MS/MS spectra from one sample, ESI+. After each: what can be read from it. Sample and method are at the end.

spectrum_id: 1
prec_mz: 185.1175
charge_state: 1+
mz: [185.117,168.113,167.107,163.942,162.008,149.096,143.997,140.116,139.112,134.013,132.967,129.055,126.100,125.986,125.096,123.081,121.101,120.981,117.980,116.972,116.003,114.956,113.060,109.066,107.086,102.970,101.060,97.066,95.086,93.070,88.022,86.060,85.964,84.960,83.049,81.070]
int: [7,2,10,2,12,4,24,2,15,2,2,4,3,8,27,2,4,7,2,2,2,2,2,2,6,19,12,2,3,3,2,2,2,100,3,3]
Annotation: Ion C10H17O3+, likely [M+H]+ of C10H16O3; structure open. Some main peaks are unassigned, so the spectrum may be mixed. Retention time: 97 s.

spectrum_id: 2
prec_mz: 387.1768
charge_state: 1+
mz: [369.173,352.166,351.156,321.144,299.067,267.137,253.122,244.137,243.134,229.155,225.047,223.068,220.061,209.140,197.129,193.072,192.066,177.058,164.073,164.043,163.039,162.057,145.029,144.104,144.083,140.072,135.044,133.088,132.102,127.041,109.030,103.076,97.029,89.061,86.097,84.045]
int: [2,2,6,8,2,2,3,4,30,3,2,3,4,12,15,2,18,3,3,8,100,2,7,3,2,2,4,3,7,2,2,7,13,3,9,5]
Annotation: By mass alone: 103.076 C5H11O2+, 86.097 C5H12N+, 84.045 C4H6NO+. Candidate ion formulas, none certain: C17H27N2O8+ 0.30. Retention time: 96 s.

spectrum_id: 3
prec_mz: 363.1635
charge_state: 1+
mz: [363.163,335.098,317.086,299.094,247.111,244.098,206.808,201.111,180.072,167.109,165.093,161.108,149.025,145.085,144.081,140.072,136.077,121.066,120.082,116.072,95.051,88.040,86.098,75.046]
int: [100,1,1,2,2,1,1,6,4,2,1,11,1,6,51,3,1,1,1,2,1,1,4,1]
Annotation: Losses from the precursor: C6H10O5 to 201.111. By mass alone: 161.108 C10H13N2+, 144.081 C10H10N+. Retention time: 95 s.

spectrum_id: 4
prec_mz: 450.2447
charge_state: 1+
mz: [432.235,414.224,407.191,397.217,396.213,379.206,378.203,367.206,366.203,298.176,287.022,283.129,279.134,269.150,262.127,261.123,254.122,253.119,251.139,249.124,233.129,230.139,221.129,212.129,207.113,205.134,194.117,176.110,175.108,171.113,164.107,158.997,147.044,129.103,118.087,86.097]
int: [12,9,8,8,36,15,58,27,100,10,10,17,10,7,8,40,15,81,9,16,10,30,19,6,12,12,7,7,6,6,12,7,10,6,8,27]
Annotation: Reads as magnesium adduct ion (MgC18H39N4O5Cl+). (p = 0.74). Retention time: 112 s.

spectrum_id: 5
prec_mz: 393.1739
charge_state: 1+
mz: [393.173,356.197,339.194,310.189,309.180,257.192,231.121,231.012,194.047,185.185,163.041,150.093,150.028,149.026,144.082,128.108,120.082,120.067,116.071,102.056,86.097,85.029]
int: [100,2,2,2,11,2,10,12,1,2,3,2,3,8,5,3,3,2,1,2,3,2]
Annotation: Losses from the precursor: C6H10O5 to 231.121. By mass alone: 116.071 C5H10NO2+, 86.097 C5H12N+. Often a marker: 86.097 (leucine or isoleucine immonium); isomers are possible. Retention time: 94 s.

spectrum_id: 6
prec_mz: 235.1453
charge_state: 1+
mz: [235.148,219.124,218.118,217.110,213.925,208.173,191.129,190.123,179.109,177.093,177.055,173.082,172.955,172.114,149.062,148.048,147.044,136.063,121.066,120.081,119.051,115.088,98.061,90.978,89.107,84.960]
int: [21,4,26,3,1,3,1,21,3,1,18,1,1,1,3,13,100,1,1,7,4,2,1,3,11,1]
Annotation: Likely Coumaroyl putrescin, NCCCCNC(=O)C=Cc1ccc(O)cc1 (C13H18N2O2, [M+H]+). Likely class: Cinnamic acids and derivatives. (p = 0.75). Retention time: 92 s.
Structure candidates for C13H18N2O2 [M+H]+, most likely first: Coumaroyl putrescin, NCCCCNC(=O)C=Cc1ccc(O)cc1 0.75; not listed 0.25
Annotated peaks: 218.118 C13H16NO2+ (NH3 lost); 190.123 C12H16NO+ (CH3NO lost); 147.044 C9H7O2+ coumaroyl acylium; 120.081 C8H10N+ (C5H9NO2 lost); 89.107 C4H13N2+ from *NCCCCN

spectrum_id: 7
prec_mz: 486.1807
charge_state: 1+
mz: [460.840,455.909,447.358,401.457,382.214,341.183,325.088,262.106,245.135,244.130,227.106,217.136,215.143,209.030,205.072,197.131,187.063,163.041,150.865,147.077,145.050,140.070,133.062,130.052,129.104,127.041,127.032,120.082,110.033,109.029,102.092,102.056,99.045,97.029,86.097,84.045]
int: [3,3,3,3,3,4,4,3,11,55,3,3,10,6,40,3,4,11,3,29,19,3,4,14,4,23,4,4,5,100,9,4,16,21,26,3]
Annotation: By mass alone: 109.029 C6H5O2+, 102.092 C5H12NO+, 97.029 C5H5O2+, 86.097 C5H12N+. Often a marker: 86.097 (leucine or isoleucine immonium); isomers are possible. Retention time: 100 s.

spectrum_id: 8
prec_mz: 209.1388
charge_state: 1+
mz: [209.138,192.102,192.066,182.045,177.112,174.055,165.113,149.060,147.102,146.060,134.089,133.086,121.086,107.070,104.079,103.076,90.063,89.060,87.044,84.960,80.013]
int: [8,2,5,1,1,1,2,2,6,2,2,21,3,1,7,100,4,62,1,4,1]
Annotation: Likely COCCOCCOCCOCCO (C9H20O5, [M+H]+). Likely class: Organooxygen compounds. (p = 0.82). Retention time: 93 s.
Structure candidates for C9H20O5 [M+H]+, most likely first: COCCOCCOCCOCCO 0.82; not listed 0.18
Annotated peaks: 209.138 C9H21O5+ precursor; 147.102 C7H15O3+ from *CCOCCOCCOC; 133.086 C6H13O3+ (C3H8O2 lost); 103.076 C5H11O2+ from *CCOCCOC; 89.060 C4H9O2+ (C5H12O3 lost)

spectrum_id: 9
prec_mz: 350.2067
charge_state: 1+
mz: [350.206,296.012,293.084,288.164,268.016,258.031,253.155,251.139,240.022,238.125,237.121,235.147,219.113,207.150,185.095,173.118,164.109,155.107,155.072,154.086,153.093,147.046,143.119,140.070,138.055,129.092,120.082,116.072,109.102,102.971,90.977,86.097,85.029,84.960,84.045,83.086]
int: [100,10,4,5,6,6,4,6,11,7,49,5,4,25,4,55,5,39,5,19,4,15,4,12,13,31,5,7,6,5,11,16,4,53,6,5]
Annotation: [M+Na]+ of C16H29N3O4; a weak lead is Ile-Pro-Val, CCC(C)C(N)C(=O)N1CCCC1C(=O)NC(C(=O)O)C(C)C or something close to it. Another ion of the same compound would help confirm this. (p = 0.51). Retention time: 118 s.
Annotated peaks: 350.206 C16H29N3NaO4+ precursor; 253.155 C13H21N2O3+ (C3H8NNaO lost); 251.139 C13H19N2O3+ (C3H10NNaO lost); 237.121 C10H18N2NaO3+ (C6H11NO lost); 207.150 C12H19N2O+ (C4H10NNaO3 lost); 173.118 C9H17O3+ (C7H12N3NaO lost); 155.107 C9H15O2+ (C7H14N3NaO2 lost); 154.086 C8H12NO2+ (C8H17N2NaO2 lost); 140.070 C7H10NO2+; 138.055 C7H8NO2+; 129.092 C7H13O2+; 120.082 C8H10N+; 116.072 C5H10NO2+; 109.102 C8H13+; 86.097 C5H12N+; 85.029 C4H5O2+; 84.045 C4H6NO+; 83.086 C6H11+

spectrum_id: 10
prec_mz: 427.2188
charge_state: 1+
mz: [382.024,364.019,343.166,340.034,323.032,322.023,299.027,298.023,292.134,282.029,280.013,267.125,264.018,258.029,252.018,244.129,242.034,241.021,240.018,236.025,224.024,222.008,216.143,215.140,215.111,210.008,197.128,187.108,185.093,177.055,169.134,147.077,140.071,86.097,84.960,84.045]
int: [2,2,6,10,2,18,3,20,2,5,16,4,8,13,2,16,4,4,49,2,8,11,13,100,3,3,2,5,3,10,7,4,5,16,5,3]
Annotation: Tentative composition C19H31N4O7+. (p = 0.57). Retention time: 107 s.
Annotated peaks: 244.129 C10H18N3O4+ (C9H13NO3 lost); 215.140 C10H19N2O3+; 187.108 C8H15N2O3+; 177.055 C10H9O3+; 169.134 C9H17N2O+; 147.077 C5H11N2O3+; 140.071 C7H10NO2+; 86.097 C5H12N+

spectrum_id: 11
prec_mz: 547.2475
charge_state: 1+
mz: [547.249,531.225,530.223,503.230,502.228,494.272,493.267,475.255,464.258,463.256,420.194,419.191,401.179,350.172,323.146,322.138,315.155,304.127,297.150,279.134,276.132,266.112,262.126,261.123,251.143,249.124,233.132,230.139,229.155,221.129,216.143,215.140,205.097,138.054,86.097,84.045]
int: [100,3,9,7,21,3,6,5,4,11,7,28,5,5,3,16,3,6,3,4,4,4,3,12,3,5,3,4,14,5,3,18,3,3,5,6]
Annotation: Ion C23H36N6NaO8+, likely [M+Na]+ of C23H36N6O8; structure open. Likely class: Polypeptides. Another ion of the same compound would help confirm this. (p = 0.83). Retention time: 121 s.
Annotated peaks: 547.249 C23H36N6NaO8+ precursor; 530.223 C23H33N5NaO8+ (NH3 lost); 502.228 C22H33N5NaO7+ (CH3NO lost); 475.255 C22H36N4NaO6+ (CN2O2 lost); 463.256 C23H35N4O6+ (HN2NaO2 lost); 297.150 C19H21O3+; 266.112 C10H17N3NaO4+; 261.123 C14H17N2O3+; 251.143 C18H19O+; 249.124 C13H17N2O3+; 233.132 C18H17+; 229.155 C11H21N2O3+; 221.129 C12H17N2O2+; 215.140 C10H19N2O3+; 205.097 C11H13N2O2+; 86.097 C5H12N+; 84.045 C4H6NO+

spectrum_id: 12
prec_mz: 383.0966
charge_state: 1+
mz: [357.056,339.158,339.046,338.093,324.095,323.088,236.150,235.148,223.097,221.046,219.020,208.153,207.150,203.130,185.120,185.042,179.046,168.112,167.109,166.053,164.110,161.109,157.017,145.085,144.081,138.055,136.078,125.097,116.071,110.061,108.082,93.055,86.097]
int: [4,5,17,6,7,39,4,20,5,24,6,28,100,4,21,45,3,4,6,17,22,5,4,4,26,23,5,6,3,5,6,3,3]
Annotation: Tentative composition C15H20NaO10+. This scan alone may not settle the call. Some main peaks are unassigned, so the spectrum may be mixed. Retention time: 95 s.

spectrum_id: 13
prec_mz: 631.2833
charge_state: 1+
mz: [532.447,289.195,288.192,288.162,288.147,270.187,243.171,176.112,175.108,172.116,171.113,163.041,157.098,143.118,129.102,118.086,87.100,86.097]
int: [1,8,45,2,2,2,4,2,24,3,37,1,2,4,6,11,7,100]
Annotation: By mass alone: 129.102 C6H13N2O+, 118.086 C5H12NO2+, 86.097 C5H12N+. Often a marker: 86.097 (leucine or isoleucine immonium); isomers are possible. Candidate ion formulas, none certain: C27H43N4O13+ 0.23. Retention time: 110 s.

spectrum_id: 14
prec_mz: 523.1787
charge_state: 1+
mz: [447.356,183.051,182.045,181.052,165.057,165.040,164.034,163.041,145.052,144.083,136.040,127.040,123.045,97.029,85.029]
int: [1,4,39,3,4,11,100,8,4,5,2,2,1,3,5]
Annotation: Likely DIBOA + O-Hex-Hex, O=C1C(OC2OC(CO)C(OC3OC(CO)C(O)C(O)C3O)C(O)C2O)Oc2ccccc2N1O or a close isomer (C20H27NO14, [M+NH4]+). Likely class: Benzoxazines. (p = 0.90). Retention time: 93 s.
Structure candidates for C20H27NO14 [M+NH4]+, most likely first: DIBOA + O-Hex-Hex, O=C1C(OC2OC(CO)C(OC3OC(CO)C(O)C(O)C3O)C(O)C2O)Oc2ccccc2N1O 0.37; O=C1C(OC2OC(COC3OC(CO)C(O)C(O)C3O)C(O)C(O)C2O)Oc2ccccc2N1O (in silico) 0.03; not listed 0.60
Annotated peaks: 182.045 C8H8NO4+; 164.034 C8H6NO3+; 85.029 C4H5O2+

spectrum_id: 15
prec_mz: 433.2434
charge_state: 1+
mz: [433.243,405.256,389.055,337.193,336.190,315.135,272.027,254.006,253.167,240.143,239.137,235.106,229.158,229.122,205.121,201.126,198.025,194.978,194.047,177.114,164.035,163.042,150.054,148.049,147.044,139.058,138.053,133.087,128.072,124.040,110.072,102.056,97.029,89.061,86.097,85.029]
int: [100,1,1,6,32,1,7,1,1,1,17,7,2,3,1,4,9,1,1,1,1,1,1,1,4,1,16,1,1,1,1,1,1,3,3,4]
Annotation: [M+Na]+ of C20H34N4O5; a weak lead is CC(C)C(N)C(=O)NC(C(=O)N1CCCC1C(=O)N1CCCC1C(=O)O)C(C)C or something close to it. Likely class: Polypeptides. (p = 0.60). Retention time: 98 s.
Structure candidates for C20H34N4O5 [M+Na]+, most likely first: CC(C)C(N)C(=O)NC(C(=O)N1CCCC1C(=O)N1CCCC1C(=O)O)C(C)C 0.60; not listed 0.40
Annotated peaks: 433.243 C20H34N4NaO5+ precursor; 336.190 C15H27N3NaO4+ (C5H7NO lost); 239.137 C10H20N2NaO3+ (C10H14N2O2 lost); 235.106 C10H16N2NaO3+ (C10H18N2O2 lost); 229.158 C16H21O+; 229.122 C15H17O2+; 201.126 C12H15N3+•; 147.044 C9H7O2+; 138.053 C5H9NNaO2+; 86.097 C5H12N+; 85.029 C4H5O2+

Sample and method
Organism or sample type: Zea mays
MS platform: Q-Exactive
Preparation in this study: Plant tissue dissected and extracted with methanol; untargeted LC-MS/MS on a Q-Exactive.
Treatment: untreated control
Extract: methanol
Material: corn plant tissue
Data set: Corn-Bacillus Interaction V
